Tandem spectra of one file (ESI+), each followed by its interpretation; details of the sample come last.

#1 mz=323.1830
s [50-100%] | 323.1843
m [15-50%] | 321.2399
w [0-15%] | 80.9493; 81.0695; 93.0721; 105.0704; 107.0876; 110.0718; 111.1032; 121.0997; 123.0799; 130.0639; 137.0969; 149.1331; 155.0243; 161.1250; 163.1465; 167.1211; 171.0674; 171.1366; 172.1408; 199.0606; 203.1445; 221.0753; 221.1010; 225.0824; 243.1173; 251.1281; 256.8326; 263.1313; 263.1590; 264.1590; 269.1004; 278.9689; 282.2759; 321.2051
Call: Tentative composition C16H28NaO5+. This scan alone may not settle the call. tR 226 s.

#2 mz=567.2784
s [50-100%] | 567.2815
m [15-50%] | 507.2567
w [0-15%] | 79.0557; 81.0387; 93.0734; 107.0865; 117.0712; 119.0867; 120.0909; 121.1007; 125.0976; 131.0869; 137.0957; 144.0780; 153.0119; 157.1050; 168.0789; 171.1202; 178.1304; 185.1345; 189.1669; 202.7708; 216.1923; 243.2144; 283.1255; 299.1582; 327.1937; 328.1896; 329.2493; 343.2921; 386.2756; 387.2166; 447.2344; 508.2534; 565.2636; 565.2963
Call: Tentative composition C27H44NaO11+. This scan alone may not settle the call. tR 227 s.

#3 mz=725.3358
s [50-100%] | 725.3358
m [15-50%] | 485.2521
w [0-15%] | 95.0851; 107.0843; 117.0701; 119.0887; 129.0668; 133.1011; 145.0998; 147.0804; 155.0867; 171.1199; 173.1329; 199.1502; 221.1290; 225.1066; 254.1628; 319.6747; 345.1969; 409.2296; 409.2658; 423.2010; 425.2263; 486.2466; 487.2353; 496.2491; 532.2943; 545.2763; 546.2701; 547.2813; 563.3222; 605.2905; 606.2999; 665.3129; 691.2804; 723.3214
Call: Tentative composition C34H54NaO15+. This scan alone may not settle the call. tR 227 s.

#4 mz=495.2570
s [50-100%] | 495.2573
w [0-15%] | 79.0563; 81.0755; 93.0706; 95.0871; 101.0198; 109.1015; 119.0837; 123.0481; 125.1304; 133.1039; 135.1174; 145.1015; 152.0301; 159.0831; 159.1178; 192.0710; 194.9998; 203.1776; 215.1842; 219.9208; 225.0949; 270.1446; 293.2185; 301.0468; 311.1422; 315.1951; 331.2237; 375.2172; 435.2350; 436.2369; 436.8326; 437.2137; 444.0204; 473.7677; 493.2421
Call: Tentative composition C24H40NaO9+. tR 227 s.

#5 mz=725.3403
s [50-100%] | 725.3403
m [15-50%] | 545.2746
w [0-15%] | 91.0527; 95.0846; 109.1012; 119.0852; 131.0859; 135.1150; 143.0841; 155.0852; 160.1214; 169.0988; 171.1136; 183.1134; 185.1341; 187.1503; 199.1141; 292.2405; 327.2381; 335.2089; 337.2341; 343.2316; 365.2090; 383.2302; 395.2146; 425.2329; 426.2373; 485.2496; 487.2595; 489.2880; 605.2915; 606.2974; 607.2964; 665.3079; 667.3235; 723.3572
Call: Tentative composition C34H54NaO15+. This scan alone may not settle the call. tR 227 s.
Peak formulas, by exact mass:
  725.3403 precursor
  606.2974 C30H47NaO11+•
  545.2746 C28H42NaO9+
  489.2880 C21H45O12+
  485.2496 C26H38NaO7+
  426.2373 C24H35NaO5+•
  337.2341 C18H34NaO4+
  292.2405 C19H32O2+•
  155.0852 C12H11+
  131.0859 C10H11+
  119.0852 C9H11+
  109.1012 C8H13+
  95.0846 C7H11+

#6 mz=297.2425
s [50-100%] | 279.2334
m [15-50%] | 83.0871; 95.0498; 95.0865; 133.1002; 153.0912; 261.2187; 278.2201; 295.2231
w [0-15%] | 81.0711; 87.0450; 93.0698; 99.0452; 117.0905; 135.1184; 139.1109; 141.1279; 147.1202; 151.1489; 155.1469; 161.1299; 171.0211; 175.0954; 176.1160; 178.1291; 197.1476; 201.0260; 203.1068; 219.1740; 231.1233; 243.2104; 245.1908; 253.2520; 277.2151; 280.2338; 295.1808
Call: Composition C18H33O3+; not identified further. tR 228 s.

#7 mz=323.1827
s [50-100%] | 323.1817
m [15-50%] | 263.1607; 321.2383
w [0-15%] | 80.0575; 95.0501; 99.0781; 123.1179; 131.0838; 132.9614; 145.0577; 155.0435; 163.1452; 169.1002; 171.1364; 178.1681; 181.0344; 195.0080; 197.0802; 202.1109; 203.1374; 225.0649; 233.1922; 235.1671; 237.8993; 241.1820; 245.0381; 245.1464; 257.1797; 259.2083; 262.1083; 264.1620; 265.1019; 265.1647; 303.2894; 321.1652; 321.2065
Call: Tentative composition C16H28NaO5+. tR 228 s.

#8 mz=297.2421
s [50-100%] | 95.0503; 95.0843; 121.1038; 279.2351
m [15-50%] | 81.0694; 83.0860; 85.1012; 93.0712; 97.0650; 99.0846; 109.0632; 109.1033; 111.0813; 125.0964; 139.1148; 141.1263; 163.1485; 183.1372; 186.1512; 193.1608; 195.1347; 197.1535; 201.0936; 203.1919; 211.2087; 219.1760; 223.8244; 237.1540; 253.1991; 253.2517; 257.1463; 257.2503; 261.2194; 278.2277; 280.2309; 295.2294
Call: Composition C18H33O3+; not identified further. This scan alone may not settle the call. tR 228 s.

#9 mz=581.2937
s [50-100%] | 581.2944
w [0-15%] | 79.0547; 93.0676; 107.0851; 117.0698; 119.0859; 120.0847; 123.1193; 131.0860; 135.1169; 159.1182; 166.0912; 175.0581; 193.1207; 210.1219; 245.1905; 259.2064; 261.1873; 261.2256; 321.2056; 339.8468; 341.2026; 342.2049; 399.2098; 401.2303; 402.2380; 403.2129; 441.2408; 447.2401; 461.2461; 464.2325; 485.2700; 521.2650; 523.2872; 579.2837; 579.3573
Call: Neutral losses: C6H12O6 to 401.2303. Small ions: 135.1169 C10H15+, 131.0860 C10H11+, 119.0859 C9H11+, 117.0698 C9H9+, 107.0851 C8H11+, 79.0547 C6H7+. tR 230 s.

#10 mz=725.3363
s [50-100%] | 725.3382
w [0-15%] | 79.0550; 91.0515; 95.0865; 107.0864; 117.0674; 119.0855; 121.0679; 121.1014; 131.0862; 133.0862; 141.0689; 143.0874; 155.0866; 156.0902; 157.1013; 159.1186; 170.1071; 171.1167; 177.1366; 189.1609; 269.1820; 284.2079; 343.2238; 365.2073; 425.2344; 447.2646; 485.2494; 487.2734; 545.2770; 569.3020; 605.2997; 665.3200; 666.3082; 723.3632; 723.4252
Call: Tentative composition C34H54NaO15+. This scan alone may not settle the call. tR 231 s.
Peak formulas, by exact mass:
  725.3382 precursor
  665.3200 C34H49O13+ (loss of H5NaO2)
  545.2770 C23H45O14+
  487.2734 C21H43O12+
  485.2494 C26H38NaO7+
  365.2073 C22H30NaO3+
  343.2238 C20H32NaO3+
  171.1167 C13H15+
  157.1013 C12H13+
  141.0689 C11H9+
  133.0862 C6H13O3+
  131.0862 C10H11+
  121.1014 C9H13+
  119.0855 C9H11+
  107.0864 C8H11+
  95.0865 C7H11+
  79.0550 C6H7+

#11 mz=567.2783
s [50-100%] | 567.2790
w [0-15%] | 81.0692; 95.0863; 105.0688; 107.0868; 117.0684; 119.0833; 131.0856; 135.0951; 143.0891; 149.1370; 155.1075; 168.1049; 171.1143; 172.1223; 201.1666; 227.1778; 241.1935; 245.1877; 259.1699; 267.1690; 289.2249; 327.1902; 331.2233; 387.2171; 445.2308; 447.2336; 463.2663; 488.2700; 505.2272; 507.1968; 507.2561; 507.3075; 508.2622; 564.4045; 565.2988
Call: Tentative composition C27H44NaO11+. tR 231 s.
Peak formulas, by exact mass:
  567.2790 precursor
  508.2622 C25H41NaO9+•
  507.2561 C25H40NaO9+ (loss of C2H4O2)
  447.2336 C23H36NaO7+
  331.2233 C19H32NaO3+
  259.1699 C17H23O2+
  245.1877 C15H26NaO+
  155.1075 C9H15O2+
  131.0856 C10H11+
  105.0688 C8H9+
  95.0863 C7H11+
  81.0692 C6H9+

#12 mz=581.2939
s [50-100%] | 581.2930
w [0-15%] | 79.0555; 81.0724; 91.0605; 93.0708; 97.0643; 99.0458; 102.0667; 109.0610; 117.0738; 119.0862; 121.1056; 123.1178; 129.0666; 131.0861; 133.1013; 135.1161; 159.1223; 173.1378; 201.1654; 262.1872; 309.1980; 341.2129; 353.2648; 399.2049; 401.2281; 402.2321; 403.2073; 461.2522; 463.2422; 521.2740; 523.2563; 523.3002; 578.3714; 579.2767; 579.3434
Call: Neutral losses: C2H4O2 to 521.2740, C6H12O6 to 401.2281. Small ions: 135.1161 C10H15+, 133.1013 C10H13+, 131.0861 C10H11+, 123.1178 C9H15+, 119.0862 C9H11+, 93.0708 C7H9+. tR 232 s.

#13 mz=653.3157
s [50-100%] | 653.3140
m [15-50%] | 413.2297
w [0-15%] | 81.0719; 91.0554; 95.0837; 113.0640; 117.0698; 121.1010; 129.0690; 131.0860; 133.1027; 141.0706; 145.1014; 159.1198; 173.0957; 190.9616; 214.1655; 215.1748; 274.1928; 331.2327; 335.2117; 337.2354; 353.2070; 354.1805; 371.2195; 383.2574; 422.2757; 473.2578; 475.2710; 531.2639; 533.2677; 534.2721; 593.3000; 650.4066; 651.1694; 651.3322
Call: Tentative composition C31H50NaO13+. This scan alone may not settle the call. tR 232 s.
Peak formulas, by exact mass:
  653.3140 precursor
  475.2710 C27H39O7+
  473.2578 C20H41O12+
  413.2297 C23H34NaO5+
  353.2070 C21H30NaO3+
  274.1928 C18H26O2+•
  173.0957 C12H13O+
  145.1014 C11H13+
  141.0706 C11H9+
  131.0860 C10H11+
  129.0690 C10H9+
  121.1010 C9H13+
  117.0698 C9H9+

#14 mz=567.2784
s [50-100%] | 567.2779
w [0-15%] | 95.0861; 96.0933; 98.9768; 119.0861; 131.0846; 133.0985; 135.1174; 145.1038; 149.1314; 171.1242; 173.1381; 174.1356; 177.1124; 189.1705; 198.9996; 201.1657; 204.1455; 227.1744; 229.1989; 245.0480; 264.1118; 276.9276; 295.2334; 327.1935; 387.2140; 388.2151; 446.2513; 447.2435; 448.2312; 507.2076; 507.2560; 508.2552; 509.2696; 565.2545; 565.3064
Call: Tentative composition C27H44NaO11+. This scan alone may not settle the call. tR 232 s.

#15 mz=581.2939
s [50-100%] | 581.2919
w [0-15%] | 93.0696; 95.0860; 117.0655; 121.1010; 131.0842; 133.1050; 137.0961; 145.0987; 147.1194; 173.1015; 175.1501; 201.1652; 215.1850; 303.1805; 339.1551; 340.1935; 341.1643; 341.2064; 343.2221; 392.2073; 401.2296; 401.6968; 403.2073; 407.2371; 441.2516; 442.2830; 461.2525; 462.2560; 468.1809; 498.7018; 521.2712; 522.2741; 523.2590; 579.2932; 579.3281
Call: Neutral losses: C2H4O2 to 521.2712, C6H12O6 to 401.2296. Small ions: 121.1010 C9H13+, 117.0655 C4H9N2O2+, 95.0860 C7H11+, 93.0696 C7H9+. tR 233 s.

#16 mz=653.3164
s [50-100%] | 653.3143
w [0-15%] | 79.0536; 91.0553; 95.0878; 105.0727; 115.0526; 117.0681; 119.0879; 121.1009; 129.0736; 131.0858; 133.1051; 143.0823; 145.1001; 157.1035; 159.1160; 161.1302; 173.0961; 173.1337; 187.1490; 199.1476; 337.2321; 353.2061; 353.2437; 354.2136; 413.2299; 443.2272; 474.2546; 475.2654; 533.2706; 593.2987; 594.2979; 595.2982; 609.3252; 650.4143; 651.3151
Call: Tentative composition C31H50NaO13+. This scan alone may not settle the call. tR 233 s.
Peak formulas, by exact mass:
  653.3143 precursor
  609.3252 C30H50NaO11+ (loss of CO2)
  594.2979 C29H47NaO11+•
  593.2987 C31H45O11+ (loss of H5NaO2)
  475.2654 C25H40NaO7+
  413.2299 C23H34NaO5+
  353.2437 C22H34NaO2+
  353.2061 C21H30NaO3+
  199.1476 C15H19+
  187.1490 C14H19+
  173.0961 C12H13O+
  159.1160 C12H15+
  145.1001 C11H13+
  131.0858 C10H11+
  121.1009 C9H13+
  79.0536 C6H7+

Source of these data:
Mass spectrometer: maXis
Run type: blank
Method: RP C18 LC-MS/MS positive, maXis qTOF
Title: AMG 500 antibiotics 09222016
